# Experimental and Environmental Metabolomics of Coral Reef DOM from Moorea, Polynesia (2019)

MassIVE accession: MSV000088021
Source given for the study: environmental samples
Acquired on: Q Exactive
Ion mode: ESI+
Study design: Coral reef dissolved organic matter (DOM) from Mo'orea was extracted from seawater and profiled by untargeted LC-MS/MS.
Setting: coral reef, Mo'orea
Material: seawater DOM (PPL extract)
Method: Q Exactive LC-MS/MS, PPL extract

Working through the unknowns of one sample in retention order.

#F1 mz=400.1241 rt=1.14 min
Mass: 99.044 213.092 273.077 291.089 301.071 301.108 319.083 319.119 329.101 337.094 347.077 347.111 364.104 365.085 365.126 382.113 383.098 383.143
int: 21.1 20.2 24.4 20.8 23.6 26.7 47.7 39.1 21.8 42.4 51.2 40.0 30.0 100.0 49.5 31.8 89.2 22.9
Tentative composition C17H22NO10+. Confidence 0.85.

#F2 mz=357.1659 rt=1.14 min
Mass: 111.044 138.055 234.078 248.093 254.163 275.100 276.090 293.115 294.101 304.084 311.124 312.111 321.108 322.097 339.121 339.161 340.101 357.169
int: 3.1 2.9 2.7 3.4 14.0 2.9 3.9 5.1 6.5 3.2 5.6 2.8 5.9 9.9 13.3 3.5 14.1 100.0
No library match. No confident formula. Precursor loses C2H6O to 311.124. By mass alone: 138.055 C7H8NO2+, 111.044 C6H7O2+.

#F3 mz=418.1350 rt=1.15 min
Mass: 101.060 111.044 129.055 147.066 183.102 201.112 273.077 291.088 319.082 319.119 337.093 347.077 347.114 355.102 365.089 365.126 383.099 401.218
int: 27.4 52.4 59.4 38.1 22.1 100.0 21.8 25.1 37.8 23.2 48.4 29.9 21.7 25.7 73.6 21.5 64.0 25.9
Likely formula C17H20O11 ([M+NH4]+, ion C17H24NO11+).

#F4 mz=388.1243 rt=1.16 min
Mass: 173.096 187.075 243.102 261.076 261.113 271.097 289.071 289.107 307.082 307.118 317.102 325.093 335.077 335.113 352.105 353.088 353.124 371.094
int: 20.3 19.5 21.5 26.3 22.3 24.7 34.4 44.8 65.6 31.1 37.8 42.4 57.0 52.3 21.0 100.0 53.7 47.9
Likely formula C16H18O10 ([M+NH4]+, ion C16H22NO10+). Confidence 0.92.

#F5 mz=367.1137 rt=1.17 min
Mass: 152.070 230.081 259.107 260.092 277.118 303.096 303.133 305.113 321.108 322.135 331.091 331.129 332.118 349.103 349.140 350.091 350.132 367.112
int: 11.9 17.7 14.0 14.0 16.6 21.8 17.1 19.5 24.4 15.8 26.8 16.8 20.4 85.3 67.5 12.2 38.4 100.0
Composition C16H19N2O8+; not identified further.

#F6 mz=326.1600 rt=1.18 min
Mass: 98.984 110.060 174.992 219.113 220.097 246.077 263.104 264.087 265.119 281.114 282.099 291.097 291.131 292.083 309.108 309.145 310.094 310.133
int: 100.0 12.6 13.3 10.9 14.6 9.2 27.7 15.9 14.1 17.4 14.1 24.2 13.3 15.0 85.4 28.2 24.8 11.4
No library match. No confident formula. By mass alone: 110.060 C6H8NO+.

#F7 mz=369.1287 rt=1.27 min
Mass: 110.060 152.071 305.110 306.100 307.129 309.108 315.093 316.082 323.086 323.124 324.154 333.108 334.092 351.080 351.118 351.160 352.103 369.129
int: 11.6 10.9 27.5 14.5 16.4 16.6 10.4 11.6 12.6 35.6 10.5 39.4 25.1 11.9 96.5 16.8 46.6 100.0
Likely formula C16H20N2O8 ([M+H]+, ion C16H21N2O8+). A better scan would help confirm this. Confidence 0.81.

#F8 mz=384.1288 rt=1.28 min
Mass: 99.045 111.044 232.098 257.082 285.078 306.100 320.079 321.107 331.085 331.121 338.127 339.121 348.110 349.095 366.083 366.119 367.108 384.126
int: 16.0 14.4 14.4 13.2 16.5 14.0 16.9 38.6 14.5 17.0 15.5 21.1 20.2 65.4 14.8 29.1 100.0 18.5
Tentative composition C17H22NO9+. A better scan would help confirm this.
